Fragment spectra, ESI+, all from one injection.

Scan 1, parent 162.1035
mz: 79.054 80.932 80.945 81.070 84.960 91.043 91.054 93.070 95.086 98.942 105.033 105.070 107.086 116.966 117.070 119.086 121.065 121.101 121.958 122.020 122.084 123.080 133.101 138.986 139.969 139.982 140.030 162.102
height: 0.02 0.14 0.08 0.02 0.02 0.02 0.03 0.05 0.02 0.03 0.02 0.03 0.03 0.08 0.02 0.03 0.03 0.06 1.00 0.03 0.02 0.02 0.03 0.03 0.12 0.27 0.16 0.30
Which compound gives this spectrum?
Small ions: 121.101 C9H13+, 93.070 C7H9+. Retention 328 s.

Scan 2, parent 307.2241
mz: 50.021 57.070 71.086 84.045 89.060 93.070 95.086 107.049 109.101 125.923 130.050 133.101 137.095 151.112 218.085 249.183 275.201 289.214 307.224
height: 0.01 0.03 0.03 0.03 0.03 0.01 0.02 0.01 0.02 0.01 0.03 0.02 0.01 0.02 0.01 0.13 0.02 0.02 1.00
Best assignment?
Losses from the precursor: H2O to 289.214. Ion formula probably C17H32NaO3+. This scan alone may not settle the call. Retention 329 s.
Structure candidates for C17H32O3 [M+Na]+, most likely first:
  2-tetradecyloxirane-2-carboxylic acid, CCCCCCCCCCCCCCC1(C(=O)O)CO1 (0.26)
  not listed (0.74)

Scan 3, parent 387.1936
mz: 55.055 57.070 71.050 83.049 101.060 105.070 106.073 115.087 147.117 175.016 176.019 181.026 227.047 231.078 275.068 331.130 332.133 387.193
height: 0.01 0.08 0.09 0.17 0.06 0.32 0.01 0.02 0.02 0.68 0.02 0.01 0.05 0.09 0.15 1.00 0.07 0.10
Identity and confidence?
Losses from the precursor: C4H8 to 331.130. Small ions: 105.070 C8H9+, 101.060 C5H9O2+, 83.049 C5H7O+, 71.050 C4H7O+, 57.070 C4H9+. Candidate ion formulas, none certain: C24H28NaO3+, score 0.08. Retention 329 s.

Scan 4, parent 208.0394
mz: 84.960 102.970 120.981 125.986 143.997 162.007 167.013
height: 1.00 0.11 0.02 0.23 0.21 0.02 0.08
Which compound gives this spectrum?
Reads as calcium adduct ion (CaC7H10N3O2+). Retention 330 s.

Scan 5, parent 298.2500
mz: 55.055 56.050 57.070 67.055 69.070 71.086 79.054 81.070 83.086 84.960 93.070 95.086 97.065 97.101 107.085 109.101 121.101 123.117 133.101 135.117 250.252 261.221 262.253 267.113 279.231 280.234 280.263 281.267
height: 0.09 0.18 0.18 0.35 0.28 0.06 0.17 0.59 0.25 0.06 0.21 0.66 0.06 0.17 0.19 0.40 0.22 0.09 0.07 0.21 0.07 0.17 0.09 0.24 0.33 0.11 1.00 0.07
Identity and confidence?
Small ions: 121.101 C9H13+, 109.101 C8H13+, 95.086 C7H11+, 93.070 C7H9+, 83.086 C6H11+, 81.070 C6H9+, 69.070 C5H9+, 67.055 C5H7+. Retention 330 s.

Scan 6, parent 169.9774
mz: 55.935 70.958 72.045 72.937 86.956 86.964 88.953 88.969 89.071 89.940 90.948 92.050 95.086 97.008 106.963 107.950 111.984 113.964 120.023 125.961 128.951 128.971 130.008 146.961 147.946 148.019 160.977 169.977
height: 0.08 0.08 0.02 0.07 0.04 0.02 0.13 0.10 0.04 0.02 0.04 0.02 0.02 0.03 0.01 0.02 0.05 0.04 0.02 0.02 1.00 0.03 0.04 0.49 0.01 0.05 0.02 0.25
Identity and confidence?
Reads as inorganic or metal-containing ion. Retention 331 s.

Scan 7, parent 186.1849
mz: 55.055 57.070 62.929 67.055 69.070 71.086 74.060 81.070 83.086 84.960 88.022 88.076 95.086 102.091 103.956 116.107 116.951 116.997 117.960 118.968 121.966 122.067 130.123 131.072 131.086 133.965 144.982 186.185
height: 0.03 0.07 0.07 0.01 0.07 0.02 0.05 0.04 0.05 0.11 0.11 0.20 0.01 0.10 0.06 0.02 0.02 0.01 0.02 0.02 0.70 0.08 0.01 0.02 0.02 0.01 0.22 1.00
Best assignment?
Main product ions: 102.091 C5H12NO+, 88.076 C4H10NO+, 83.086 C6H11+, 74.060 C3H8NO+, 69.070 C5H9+, 57.070 C4H9+. Composition C11H24NO+; not identified further. Retention 331 s.

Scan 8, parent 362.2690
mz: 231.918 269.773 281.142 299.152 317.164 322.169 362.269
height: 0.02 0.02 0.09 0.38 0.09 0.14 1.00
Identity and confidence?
Composition C22H36NO3+; not identified further. This scan alone may not settle the call. Retention 332 s.

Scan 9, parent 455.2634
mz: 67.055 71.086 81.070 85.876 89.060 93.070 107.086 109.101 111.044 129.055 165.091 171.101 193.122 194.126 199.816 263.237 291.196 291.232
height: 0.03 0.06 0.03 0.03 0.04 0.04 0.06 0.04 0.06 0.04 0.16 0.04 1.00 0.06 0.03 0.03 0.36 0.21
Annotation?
Small ions: 111.044 C6H7O2+, 107.086 C8H11+, 71.086 C5H11+. Candidate ion formulas, none certain: C24H39O8+, score 0.82. Retention 332 s.

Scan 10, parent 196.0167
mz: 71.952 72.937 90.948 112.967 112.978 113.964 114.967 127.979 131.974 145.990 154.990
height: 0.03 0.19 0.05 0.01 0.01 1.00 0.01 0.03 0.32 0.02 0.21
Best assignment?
Reads as inorganic or metal-containing ion. Retention 332 s.

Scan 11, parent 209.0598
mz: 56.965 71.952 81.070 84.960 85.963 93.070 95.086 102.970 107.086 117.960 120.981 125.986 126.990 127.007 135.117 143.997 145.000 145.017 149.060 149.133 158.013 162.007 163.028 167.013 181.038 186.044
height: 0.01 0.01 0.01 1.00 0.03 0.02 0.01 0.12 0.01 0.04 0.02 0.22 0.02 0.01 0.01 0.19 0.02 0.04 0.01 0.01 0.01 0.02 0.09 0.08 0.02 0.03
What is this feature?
Reads as calcium adduct ion (CaC8H13N2O2+). Retention 333 s.

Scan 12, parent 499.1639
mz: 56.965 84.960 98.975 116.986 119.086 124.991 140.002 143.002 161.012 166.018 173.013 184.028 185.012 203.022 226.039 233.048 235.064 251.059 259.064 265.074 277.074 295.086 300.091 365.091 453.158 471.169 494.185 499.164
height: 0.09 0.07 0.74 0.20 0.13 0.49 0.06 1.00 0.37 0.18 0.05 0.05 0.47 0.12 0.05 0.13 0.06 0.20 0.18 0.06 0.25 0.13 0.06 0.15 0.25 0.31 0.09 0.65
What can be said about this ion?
Losses from the precursor: CO to 471.169, CH2O2 to 453.158. Small ions: 119.086 C9H11+. Candidate ion formulas, none certain: C23H33O8P2+, score 0.48; C24H27N4O6S+, score 0.11. Retention 335 s.

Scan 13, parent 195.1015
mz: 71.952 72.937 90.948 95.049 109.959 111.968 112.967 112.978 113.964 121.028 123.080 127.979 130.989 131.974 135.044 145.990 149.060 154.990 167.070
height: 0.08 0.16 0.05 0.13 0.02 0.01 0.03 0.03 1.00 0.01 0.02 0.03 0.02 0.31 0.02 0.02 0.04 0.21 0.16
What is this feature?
Losses from the precursor: C2H4 to 167.070. C11H15O3+; most likely C11H14O3 as [M+H]+. No structure assigned. Much of the strong signal is not assigned to this ion. Retention 336 s.

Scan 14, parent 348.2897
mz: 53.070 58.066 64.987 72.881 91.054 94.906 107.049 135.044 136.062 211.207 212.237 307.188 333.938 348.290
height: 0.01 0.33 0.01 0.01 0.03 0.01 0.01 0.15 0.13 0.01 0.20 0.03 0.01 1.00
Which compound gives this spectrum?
Fragments: 212.237 C14H30N+, 135.044 C8H7O2+, 91.054 C7H7+, 58.066 C3H8N+. C22H38NO2+; most likely C22H38NO2 as [M]+. No structure assigned. Retention 336 s.
Structure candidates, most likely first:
  (3-carboxyphenyl)methyl-dodecyl-dimethylazanium, CCCCCCCCCCCC[N+](C)(C)Cc1cccc(C(=O)O)c1 as [M]+ (0.21)
  (4-carboxyphenyl)methyl-dodecyl-dimethylazanium, CCCCCCCCCCCC[N+](C)(C)Cc1ccc(C(=O)[O-])cc1 as [M]+ (0.04)
  not listed (0.75)

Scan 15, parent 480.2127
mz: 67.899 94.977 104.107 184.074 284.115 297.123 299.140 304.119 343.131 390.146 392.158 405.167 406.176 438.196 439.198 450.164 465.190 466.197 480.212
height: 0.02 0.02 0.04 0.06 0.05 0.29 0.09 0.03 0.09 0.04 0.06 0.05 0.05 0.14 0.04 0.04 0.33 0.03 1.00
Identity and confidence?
Ion formula probably C26H30N3O6+. Retention 337 s.
Structure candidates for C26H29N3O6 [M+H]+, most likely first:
  COc1cc(-c2c(C)nc3cc(C)nn3c2-c2cc(OC)c(OC)c(OC)c2)cc(OC)c1OC (0.10)
  not listed (0.90)

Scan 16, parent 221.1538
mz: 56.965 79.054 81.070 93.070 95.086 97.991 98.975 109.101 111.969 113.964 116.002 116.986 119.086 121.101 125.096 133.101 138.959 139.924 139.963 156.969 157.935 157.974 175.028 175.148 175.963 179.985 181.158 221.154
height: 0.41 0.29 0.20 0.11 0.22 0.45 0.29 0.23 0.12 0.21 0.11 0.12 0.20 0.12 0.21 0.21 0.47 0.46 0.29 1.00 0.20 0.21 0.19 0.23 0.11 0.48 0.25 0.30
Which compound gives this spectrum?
Losses from the precursor: CH2O2 to 175.148. Ion formula probably C14H21O2+. Possibly formed in the source. Much of the strong signal is not assigned to this ion. Retention 338 s.

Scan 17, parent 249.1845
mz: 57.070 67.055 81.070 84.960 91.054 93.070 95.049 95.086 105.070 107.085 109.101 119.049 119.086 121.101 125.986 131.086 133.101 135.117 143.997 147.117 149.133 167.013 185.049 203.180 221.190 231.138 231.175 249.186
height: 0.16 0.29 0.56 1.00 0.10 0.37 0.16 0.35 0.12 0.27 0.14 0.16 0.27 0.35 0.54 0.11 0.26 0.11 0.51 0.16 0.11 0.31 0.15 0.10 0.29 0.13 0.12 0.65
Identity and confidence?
Losses from the precursor: H2O to 231.175, CO to 221.190, CH2O2 to 203.180. Composition C16H25O2+; not identified further. This scan alone may not settle the call. Retention 339 s.

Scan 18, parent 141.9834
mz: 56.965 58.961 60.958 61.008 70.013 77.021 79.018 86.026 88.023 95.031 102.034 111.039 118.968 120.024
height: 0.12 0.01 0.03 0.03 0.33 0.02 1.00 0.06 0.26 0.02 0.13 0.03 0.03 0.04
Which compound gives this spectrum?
Small ions: 79.018 C5H3O+. Retention 340 s.

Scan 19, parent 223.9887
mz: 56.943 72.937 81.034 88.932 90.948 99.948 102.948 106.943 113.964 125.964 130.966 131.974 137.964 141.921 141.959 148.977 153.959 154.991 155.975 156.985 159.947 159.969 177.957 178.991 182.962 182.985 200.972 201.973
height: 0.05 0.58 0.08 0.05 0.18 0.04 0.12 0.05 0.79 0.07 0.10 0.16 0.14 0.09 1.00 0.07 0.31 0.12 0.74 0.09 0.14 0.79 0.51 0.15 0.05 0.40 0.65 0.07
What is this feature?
Reads as inorganic or metal-containing ion. Retention 340 s.

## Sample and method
Source: Mus musculus
Mass spectrometer: Q Exactive
Treatment: control (no sleep deprivation)
Extract: methanol-water (4:1)
Method: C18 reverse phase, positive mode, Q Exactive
Strain: C57BL/6N
Health: healthy
Material: serum
Title: ONR Primary - plasma
Tags: sleep, GNPS, plasma, metabolomics
